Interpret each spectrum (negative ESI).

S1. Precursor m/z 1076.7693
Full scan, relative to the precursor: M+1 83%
strong, over 30%: 1076.767 [precursor], 303.234 [C20H31O2-], 283.265 [C18H35O2-]
medium, 5 to 30%: 300.975 [C8H7NaO9P-], 152.996, 78.958 [O3P-]
weak, up to 5%: 506.259, 300.938, 284.269, 283.231, 259.243 [C19H31-]
Annotation: Tentatively CCC=CCC=CCC=CCC=CCC=CCC=CCCC(=O)OCC(COP(=O)(O)OCCNC(=O)CCCCCCCCC)OC(=O)CCCCCCCCCCCCCCCC=CCCCCCCCC or a related isomer (C63H110NO9P, [M+Na-2H]-). Class: Glycerophospholipids. This ion alone may not settle the call. Estimated probability 0.51. Retention 557 s. Collision energy 28.

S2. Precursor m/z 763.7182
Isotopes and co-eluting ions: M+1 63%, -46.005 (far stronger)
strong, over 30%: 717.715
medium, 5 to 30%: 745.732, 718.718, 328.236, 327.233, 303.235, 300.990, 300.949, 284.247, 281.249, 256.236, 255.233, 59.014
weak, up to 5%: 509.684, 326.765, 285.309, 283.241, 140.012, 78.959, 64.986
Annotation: Mass differences fit CH2O2 to 717.715. Fragments with one fitting formula: 59.014 C2H3O2-. Formula: undetermined. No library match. Retention 558 s. Collision energy 28.

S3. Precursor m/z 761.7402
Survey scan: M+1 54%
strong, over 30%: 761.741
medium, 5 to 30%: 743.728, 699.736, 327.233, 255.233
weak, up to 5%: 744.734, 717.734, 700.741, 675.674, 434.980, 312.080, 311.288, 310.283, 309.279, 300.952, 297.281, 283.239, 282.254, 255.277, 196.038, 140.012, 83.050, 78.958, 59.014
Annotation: C50H97O4-; most likely C50H98O4 as [M-H]-. No structure assigned. Retention 560 s. Collision energy 28.

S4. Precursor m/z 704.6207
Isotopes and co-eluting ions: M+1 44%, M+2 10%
strong, over 30%: 658.616 [C43H80NO3-]
medium, 5 to 30%: 570.159, 404.394, 300.953, 217.226, 110.111, 102.034 [C7H4N-]
Annotation: Tentative composition C44H82NO5-. Estimated probability 0.87. Retention 561 s. Collision energy 28.

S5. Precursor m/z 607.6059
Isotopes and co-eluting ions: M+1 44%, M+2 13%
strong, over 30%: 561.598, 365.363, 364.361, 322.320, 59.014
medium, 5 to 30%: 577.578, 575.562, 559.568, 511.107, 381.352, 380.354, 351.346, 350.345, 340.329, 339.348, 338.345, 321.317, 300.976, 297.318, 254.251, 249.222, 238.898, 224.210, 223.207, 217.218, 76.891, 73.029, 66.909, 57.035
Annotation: Fragments with one fitting formula: 59.014 C2H3O2-, 57.035 C3H5O-. Formula: undetermined. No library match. Retention 562 s. Collision energy 28.

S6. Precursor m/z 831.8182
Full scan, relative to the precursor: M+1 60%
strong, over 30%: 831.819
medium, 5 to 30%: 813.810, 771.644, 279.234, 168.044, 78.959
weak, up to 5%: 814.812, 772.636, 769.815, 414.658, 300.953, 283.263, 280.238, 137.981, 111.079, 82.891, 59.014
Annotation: Mass differences fit H2O to 813.810. Fragments with one fitting formula: 59.014 C2H3O2-. Formula: undetermined. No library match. Retention 574 s. Collision energy 28.

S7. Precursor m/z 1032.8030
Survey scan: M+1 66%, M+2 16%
strong, over 30%: 1032.797 [precursor], 303.234 [C20H31O2-], 283.265 [C18H35O2-]
medium, 5 to 30%: 304.236, 259.243 [C19H31-], 152.996 [C3H6O5P-], 78.958 [O3P-]
weak, up to 5%: 746.577, 723.485, 690.056, 659.591, 629.798, 400.487, 303.196 [C19H27O3-], 300.975 [C10H6O9P-], 284.267, 283.231, 255.227
Annotation: C61H111NO9P-; most likely C61H112NO9P as [M-H]-. No structure assigned. Class: Glycerophospholipids. Estimated probability 0.85. Retention 575 s. Collision energy 28.
Possible structures for C61H112NO9P [M-H]- (probability): CCC=CCC=CCC=CCC=CCCCCCCC(=O)OC(COC(=O)CCCCCCCCCCCCCCCCC)COP(=O)(O)OCCNC(=O)CCCCCCCCCCCCCCCCC (0.30) | CCC=CCC=CCC=CCC=CCCCCCCC(=O)OC(COC(=O)CCCCCCCCCCCCCCCCCCC)COP(=O)(O)OCCNC(=O)CCCCCCCCCCCCCCC (0.05) | something else (0.65)

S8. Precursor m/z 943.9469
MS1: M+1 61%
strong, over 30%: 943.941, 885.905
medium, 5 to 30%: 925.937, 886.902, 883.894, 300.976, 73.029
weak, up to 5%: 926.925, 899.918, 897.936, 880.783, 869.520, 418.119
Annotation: Mass differences fit H2O to 925.937. Fragments with one fitting formula: 73.029 C3H5O2-. Formula: undetermined. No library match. Retention 585 s. Collision energy 28.

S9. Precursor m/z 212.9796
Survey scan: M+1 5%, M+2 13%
strong, over 30%: 168.990 [C3F7-]
weak, up to 5%: 169.124, 169.087
Annotation: [M-H]- of C4HF7O2; best candidate, uncertain: PFBA, O=C(O)C(F)(F)C(F)(F)C(F)(F)F. Estimated probability 0.58. Retention 586 s. Collision energy 28.
Possible structures for C4HF7O2 [M-H]- (probability): PFBA, O=C(O)C(F)(F)C(F)(F)C(F)(F)F (0.58) | something else (0.42)

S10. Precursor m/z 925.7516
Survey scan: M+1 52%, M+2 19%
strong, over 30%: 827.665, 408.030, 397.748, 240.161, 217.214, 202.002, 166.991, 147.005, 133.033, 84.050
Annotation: Tentative composition C58H101O8-. Some main peaks are unassigned, so the spectrum may be mixed. Retention 597 s. Collision energy 28.

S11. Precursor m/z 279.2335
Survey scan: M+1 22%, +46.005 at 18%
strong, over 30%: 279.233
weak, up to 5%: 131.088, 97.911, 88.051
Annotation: Composition C18H31O2-; not identified further. Possibly formed in the source. Retention 622 s. Collision energy 28.

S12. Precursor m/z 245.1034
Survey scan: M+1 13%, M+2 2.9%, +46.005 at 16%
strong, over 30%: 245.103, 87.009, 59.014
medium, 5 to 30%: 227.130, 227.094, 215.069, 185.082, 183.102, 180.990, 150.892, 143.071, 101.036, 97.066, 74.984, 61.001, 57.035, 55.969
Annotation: Mass differences fit C2H4O2 to 185.082. Candidate ion formulas, none certain: C11H17O6- (score 0.92, explains 46%). Under C11H17O6-: fragment formulas: 185.082 C9H13O4-, 143.071 C7H11O3-, 97.066 C6H9O-, 87.009 C3H3O3-, 59.014 C2H3O2-, 57.035 C3H5O-. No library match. Retention 633 s. Collision energy 28.

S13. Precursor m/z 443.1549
strong, over 30%: 112.986 [C2F3O2-], 102.957, 68.995 [CF3-]
medium, 5 to 30%: 300.974, 268.251, 238.931, 97.066 [C6H9O-], 87.008 [C3H3O3-], 54.034
Annotation: Tentative composition C18H26F3O9-. This ion alone may not settle the call. Estimated probability 0.67. The spectrum may be mixed. Retention 726 s. Collision energy 28.

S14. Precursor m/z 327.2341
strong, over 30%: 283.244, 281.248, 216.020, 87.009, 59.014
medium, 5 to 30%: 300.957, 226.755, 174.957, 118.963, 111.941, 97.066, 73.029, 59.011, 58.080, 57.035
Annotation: Mass differences fit CO2 to 283.244. Fragments with one fitting formula: 97.066 C6H9O-, 87.009 C3H3O3-, 59.014 C2H3O2-, 57.035 C3H5O-. Formula: undetermined. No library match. The spectrum may be mixed. Retention 737 s. Collision energy 28.

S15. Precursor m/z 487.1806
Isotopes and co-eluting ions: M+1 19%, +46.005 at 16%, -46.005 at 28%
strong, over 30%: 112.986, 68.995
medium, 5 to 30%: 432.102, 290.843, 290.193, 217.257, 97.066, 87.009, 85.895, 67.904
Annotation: Fragments with one fitting formula: 97.066 C6H9O-, 87.009 C3H3O3-. Formula: undetermined. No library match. Retention 758 s. Collision energy 28.

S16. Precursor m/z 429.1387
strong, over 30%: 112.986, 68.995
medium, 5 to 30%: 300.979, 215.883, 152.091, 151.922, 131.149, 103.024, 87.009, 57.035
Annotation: Fragments with one fitting formula: 87.009 C3H3O3-, 57.035 C3H5O-. Formula: undetermined. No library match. The spectrum may be mixed. Retention 765 s. Collision energy 28.

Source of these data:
Source: Mus musculus
Acquired on: Thermo Q Exactive HF hybrid Orbitrap
Medium: standard chow diet
Material: liver
Project: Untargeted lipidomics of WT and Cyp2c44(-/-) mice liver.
